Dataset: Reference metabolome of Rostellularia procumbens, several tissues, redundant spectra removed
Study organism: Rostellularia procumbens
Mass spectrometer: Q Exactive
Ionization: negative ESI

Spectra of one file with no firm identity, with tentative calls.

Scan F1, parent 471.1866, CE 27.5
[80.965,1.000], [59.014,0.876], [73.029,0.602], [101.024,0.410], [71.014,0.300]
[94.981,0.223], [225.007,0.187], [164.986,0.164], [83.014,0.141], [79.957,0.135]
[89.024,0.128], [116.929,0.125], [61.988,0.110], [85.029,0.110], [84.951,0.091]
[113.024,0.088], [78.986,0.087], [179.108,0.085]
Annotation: Ion formula probably C22H31O11-. Estimated probability 0.59.
Assigned peaks: 59.014 C2H3O2-; 71.014 C3H3O2-; 73.029 C3H5O2-; 83.014 C4H3O2-; 85.029 C4H5O2-; 89.024 C3H5O3-; 101.024 C4H5O3-; 113.024 C5H5O3-; 179.108 C11H15O2-

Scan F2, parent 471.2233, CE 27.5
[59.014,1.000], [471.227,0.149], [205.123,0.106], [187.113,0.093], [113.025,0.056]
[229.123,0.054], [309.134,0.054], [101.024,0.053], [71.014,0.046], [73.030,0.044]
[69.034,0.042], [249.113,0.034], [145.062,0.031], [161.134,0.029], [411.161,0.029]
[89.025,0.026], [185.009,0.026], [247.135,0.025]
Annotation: Ion formula probably C23H35O10-. Estimated probability 0.70.
Assigned peaks: 59.014 C2H3O2-; 69.034 C4H5O-; 71.014 C3H3O2-; 73.030 C3H5O2-; 101.024 C4H5O3-; 113.025 C5H5O3-; 187.113 C13H15O-; 205.123 C13H17O2-; 229.123 C15H17O2-; 309.134 C16H21O6-; 471.227 precursor

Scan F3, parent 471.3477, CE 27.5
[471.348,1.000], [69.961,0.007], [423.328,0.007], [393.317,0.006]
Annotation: Composition C30H47O4-; not identified further. Estimated probability 0.98.
Assigned peaks: 393.317 C28H41O- loss of C2H6O3; 423.328 C29H43O2- loss of CH4O2; 471.348 precursor
